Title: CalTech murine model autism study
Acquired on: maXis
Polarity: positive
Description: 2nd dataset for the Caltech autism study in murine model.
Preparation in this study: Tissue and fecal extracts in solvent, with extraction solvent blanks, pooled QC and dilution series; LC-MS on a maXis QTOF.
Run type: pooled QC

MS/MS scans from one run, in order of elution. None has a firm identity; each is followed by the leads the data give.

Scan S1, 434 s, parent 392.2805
strong (>30%): 392.2804 [C23H38NO4+ (precursor)]
medium (5-30%): 390.2639 85.0283 [C4H5O2+]
weak (<5%): 189.1646 [C14H21+] 390.3109 121.1010 [C9H13+] 144.0981 105.0700 [C8H9+] 93.0694 [C7H9+] 213.1633 [C16H21+ (loss of C7H17NO4)] 331.1906 119.0858 [C9H11+] 133.1007 [C10H13+] 117.0716
Assignment: Ion formula C23H38NO4+; adduct and structure open. Class: Fatty Acyls.

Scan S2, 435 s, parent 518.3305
strong (>30%): 500.3185 [C30H46NO3S+ (loss of H2O)] 518.3306 [C30H48NO4S+ (precursor)]
medium (5-30%): 379.3012 [C27H39O+ (loss of C3H9NO3S)] 501.3183 269.1877 267.1765 502.3244 133.1014 [C10H13+] 147.1164 [C11H15+] 501.2810 201.1255 380.3037 229.1623 [C13H25OS+] 309.2151
Assignment: Tentative composition C30H48NO4S+.

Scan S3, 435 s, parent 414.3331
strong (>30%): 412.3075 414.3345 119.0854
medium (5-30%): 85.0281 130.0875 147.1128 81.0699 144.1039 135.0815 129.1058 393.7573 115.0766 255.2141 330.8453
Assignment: Small ions: 147.1128 C6H15N2O2+, 119.0854 C9H11+, 85.0281 C4H5O2+, 81.0699 C6H9+.

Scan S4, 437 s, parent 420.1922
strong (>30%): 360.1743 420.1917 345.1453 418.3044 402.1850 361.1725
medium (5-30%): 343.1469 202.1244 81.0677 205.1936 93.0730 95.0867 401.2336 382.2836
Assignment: Tentative composition C24H26N3O4+.

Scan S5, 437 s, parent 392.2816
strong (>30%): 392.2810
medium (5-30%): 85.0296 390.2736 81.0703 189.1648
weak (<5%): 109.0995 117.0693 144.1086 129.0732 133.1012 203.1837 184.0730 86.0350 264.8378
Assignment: Tentative composition C23H38NO4+. This scan alone may not settle the call.

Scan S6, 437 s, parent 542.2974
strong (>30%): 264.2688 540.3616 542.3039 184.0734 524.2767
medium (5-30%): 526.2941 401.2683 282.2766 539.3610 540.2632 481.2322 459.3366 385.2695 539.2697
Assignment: Unassigned.

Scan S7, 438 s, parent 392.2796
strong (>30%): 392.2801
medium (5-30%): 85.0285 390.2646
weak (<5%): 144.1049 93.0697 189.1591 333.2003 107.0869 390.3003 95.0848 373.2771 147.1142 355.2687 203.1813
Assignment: Ion formula C23H38NO4+; adduct and structure open.

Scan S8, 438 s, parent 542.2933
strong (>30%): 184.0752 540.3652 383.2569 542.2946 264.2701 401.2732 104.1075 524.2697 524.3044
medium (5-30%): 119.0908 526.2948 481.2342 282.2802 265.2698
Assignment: Losses from the precursor: C2H8NO4P to 401.2732. Small ions: 104.1075 C5H14NO+.

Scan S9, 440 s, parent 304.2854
strong (>30%): 304.2848 [C17H38NO3+ (precursor)]
medium (5-30%): 256.2640 [C16H34NO+ (loss of CH4O2)] 287.2037
weak (<5%): 122.0822 [C4H12NO3+ (loss of C13H26)] 257.2672 288.2113 88.0772 118.0875 83.0850 [C6H11+] 191.1782 302.2778 286.2682 97.0653 [C6H9O+] 95.0870
Assignment: Tentative composition C17H38NO3+.

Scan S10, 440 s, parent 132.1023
strong (>30%): 86.0968 [C5H12N+ (loss of CH2O2)] 132.1046
medium (5-30%): 87.0955 98.0204 106.0279 111.0235
weak (<5%): 120.0230
Assignment: [M+H]+ of C6H13NO2; a weak lead is Leucine, CC(C)CC(N)C(=O)O or something close to it. Class: Carboxylic acids and derivatives.
Structure candidates for C6H13NO2 [M+H]+, most likely first: Leucine, CC(C)CC(N)C(=O)O 0.50; Isoleucine, CCC(C)C(N)C(=O)O 0.07; none of these 0.43

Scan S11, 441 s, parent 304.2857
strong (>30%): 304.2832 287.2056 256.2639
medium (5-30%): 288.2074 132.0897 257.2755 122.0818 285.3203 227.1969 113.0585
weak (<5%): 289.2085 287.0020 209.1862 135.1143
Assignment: Tentative composition C17H38NO3+. This scan alone may not settle the call.

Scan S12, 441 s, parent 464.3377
strong (>30%): 464.3377 [C27H46NO5+ (precursor)]
medium (5-30%): 282.2788 [C18H36NO+ (loss of C9H10O4)] 462.3419 264.2668 131.0853 [C10H11+] 283.2812 157.0490 [C7H9O4+] 85.0284 [C4H5O2+]
weak (<5%): 446.3281 [C27H44NO4+ (loss of H2O)] 444.3338 183.1165 [C14H15+] 184.0686 81.0690 [C6H9+] 447.3365 [C27H45NO4+•]
Assignment: Tentative composition C27H46NO5+.

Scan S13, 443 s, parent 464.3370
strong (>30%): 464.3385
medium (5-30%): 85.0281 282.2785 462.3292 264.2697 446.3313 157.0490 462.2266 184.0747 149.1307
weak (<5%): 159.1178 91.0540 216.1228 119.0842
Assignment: Small ions: 159.1178 C12H15+, 91.0540 C7H7+, 85.0281 C4H5O2+.

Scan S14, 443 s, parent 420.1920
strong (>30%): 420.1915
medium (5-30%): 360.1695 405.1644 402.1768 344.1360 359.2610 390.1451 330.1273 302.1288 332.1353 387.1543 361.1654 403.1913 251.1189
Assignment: Tentative composition C24H26N3O4+.

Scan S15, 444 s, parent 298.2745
strong (>30%): 280.2640 [C18H34NO+ (loss of H2O)]
medium (5-30%): 281.2675 298.2747 [C18H36NO2+ (precursor)] 250.2534 [C17H32N+ (loss of CH4O2)]
Assignment: A weak lead: SPB 18:2;O2, C18H35NO2, [M+H]+.

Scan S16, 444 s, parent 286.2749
strong (>30%): 268.2629 [C17H34NO+ (loss of H2O)] 286.2730 [C17H36NO2+ (precursor)]
medium (5-30%): 100.0728 269.2661
weak (<5%): 244.2367 156.0836 158.1126 171.0082 142.1325
Assignment: C17H36NO2+; most likely C17H35NO2 as [M+H]+. No structure assigned.

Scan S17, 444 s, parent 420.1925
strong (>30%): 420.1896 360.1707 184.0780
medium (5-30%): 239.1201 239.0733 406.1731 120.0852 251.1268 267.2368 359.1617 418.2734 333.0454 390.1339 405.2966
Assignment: Losses from the precursor: C2H4O2 to 360.1707.

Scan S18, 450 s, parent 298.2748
strong (>30%): 280.2634 [C18H34NO+ (loss of H2O)]
medium (5-30%): 281.2702 250.2572 298.2752 [C18H36NO2+ (precursor)]
weak (<5%): 262.2568 282.2742
Assignment: Ion formula C18H36NO2+; adduct and structure open. This scan alone may not settle the call.

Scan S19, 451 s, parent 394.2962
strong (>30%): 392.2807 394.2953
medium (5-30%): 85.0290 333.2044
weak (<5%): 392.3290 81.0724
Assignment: Ion formula C23H40NO4+; adduct and structure open. This scan alone may not settle the call.

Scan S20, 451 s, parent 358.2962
strong (>30%): 358.2965 [C20H40NO4+ (precursor)]
medium (5-30%): 85.0285 [C4H5O2+] 299.2174
weak (<5%): 300.2234 197.1917 144.1022 [C7H14NO2+] 109.1006 [C8H13+] 356.2723 84.0849
Assignment: Tentative composition C20H40NO4+. This scan alone may not settle the call.

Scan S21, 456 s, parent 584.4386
strong (>30%): 584.4382 [C30H58N5O6+ (precursor)] 129.1023 [C6H13N2O+]
medium (5-30%): 186.1240 [C8H16N3O2+] 317.2200
weak (<5%): 260.1964 [C12H26N3O3+] 84.0804 [C5H10N+] 471.3545 [C24H47N4O5+ (loss of C6H11NO)] 187.1244 130.1058 253.1346 [C16H17N2O+] 211.2059 [C14H27O+] 169.1017 [C13H13+] 453.3428 [C24H45N4O4+ (loss of C6H13NO2)] 243.1694
Assignment: C30H58N5O6+; most likely C30H57N5O6 as [M+H]+. No structure assigned.

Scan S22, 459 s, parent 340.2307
strong (>30%): 136.0417 81.0695 [C6H9+] 340.2283 [C19H34NO2S+ (precursor)]
medium (5-30%): 137.1320 [C10H17+] 121.1040 95.0850 [C7H11+] 205.1960 [C15H25+ (loss of C4H9NO2S)] 149.1334 [C11H17+ (loss of C8H17NO2S)] 107.0862 [C8H11+] 238.1234 135.1159 109.1008 [C8H13+] 110.1045 187.1177
Assignment: Ion formula C19H34NO2S+; adduct and structure open. This scan alone may not settle the call.

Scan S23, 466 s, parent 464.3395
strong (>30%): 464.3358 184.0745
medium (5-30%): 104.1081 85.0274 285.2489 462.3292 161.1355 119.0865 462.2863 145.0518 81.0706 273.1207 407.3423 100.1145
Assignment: Small ions: 81.0706 C6H9+.

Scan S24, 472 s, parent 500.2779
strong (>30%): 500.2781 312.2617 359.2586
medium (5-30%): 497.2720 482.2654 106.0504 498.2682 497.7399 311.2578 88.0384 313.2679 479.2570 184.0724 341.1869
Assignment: Tentative composition C25H43NO7P+.

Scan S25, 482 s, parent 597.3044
strong (>30%): 337.2738 [C21H37O3+]
medium (5-30%): 338.2783 579.2934 [C27H48O11P+ (loss of H2O)] 155.0109 [C3H8O5P+] 335.0717
weak (<5%): 261.0384
Assignment: A weak lead: LPI 18:2, C27H49O12P, [M+H]+.

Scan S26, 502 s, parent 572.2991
strong (>30%): 572.2983 [C28H47NO9P+ (precursor)] 387.2905 [C25H39O3+ (loss of C3H8NO6P)] 106.0496 [C3H8NO3+] 88.0393 [C3H6NO2+]
medium (5-30%): 388.2916 173.0214 [C3H10O6P+] 554.2849 313.2710 569.3418 184.0741 [C5H15NO4P+] 570.2827 155.0108 [C3H8O5P+] 400.2850 [C25H38NO3+ (loss of C3H9O6P)] 385.2718 [C18H42O6P+ (loss of C10H5NO3)]
Assignment: A weak lead: LPS 22:5, C28H46NO9P, [M+H]+.

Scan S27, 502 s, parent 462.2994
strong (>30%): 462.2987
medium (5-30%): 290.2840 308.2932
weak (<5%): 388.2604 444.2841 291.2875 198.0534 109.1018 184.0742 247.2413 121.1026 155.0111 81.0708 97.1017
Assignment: Small ions: 109.1018 C8H13+, 97.1017 C7H13+.

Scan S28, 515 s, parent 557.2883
strong (>30%): 385.2755 [C25H37O3+ (loss of C3H9O6P)]
medium (5-30%): 386.2773 184.0736 [C9H12O4+•] 173.0198 311.2368 [C22H31O+] 247.0574 [C6H16O8P+] 98.9840 [H4O4P+] 155.0112 [C3H8O5P+] 555.2697 293.2289 413.2973 81.0708 [C6H9+] 229.0460 131.0854 [C10H11+]
Assignment: Likely the lipid LPG 22:6 (C28H45O9P, [M+H]+).

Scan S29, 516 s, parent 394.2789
strong (>30%): 85.0289 [C4H5O2+] 122.0261
medium (5-30%): 121.1027 339.2497 394.2779 [C23H40NO2S+ (precursor)] 123.1173 [C9H15+] 191.1789 [C14H23+] 203.1797 [C15H23+ (loss of C8H17NO2S)] 149.1325 [C11H17+] 109.1007 [C8H13+] 135.1152 184.0731 137.1312 161.1337
Assignment: Tentative composition C23H40NO2S+.
